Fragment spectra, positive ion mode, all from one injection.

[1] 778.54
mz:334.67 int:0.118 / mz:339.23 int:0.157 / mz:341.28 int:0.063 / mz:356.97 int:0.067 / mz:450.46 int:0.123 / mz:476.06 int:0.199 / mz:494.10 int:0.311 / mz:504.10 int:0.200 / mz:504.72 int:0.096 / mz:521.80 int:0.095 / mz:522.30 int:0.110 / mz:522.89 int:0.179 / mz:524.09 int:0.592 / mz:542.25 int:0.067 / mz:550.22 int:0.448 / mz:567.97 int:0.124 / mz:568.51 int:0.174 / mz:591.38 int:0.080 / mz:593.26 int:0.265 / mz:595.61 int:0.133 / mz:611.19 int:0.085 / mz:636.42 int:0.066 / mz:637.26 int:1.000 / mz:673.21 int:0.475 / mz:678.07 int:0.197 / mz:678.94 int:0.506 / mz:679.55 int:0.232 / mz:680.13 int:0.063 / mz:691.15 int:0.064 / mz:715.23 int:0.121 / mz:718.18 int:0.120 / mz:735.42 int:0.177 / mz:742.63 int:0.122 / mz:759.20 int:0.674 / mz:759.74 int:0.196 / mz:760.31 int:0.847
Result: Best ion formula, uncertain: C44H77NO8P+. tR 1034 s.

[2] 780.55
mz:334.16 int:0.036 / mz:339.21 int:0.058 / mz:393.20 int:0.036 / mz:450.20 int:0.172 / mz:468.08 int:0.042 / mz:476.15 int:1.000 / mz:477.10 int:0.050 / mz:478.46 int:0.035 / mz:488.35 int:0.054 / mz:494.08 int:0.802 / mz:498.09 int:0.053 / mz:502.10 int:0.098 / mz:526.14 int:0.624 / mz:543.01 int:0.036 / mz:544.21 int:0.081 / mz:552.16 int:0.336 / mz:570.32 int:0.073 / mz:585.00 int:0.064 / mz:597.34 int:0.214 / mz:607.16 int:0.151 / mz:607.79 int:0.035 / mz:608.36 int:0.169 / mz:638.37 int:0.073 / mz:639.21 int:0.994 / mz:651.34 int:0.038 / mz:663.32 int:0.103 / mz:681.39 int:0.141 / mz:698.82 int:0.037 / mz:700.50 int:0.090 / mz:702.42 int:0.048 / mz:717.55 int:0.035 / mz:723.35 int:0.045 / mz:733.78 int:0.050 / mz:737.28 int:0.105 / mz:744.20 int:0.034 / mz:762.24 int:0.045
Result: Best ion formula, uncertain: C44H79NO8P+. A better scan would help confirm this. tR 1101 s.

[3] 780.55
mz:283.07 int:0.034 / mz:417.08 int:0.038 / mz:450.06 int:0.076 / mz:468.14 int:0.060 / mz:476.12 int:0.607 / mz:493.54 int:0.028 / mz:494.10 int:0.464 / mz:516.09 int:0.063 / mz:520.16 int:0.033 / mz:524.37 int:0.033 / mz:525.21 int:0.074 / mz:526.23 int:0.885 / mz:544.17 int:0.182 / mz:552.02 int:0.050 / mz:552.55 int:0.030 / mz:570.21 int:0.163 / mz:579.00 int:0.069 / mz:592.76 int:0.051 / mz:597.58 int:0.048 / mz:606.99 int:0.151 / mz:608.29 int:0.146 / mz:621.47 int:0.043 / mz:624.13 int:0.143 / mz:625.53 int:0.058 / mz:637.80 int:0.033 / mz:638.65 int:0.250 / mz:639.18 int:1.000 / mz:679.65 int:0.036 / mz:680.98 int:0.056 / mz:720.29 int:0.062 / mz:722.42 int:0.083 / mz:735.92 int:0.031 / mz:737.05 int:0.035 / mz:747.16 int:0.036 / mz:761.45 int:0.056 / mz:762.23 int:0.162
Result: Best ion formula, uncertain: C44H79NO8P+. A better scan would help confirm this. tR 1105 s.

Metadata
Sample origin: Homo sapiens
Preparation in this study: Lipid extraction from cultured fibroblasts; lipidomics by LC-MS.
Material: fibroblast cells
Treatment: mock infection
Genotype: PEX3 knockdown
Project: MetaboLights MTBLS652 - GNPS Infection-Induced Peroxisome Biogenesis Is a Metabolic Strategy for Herpesvirus Replication
Repository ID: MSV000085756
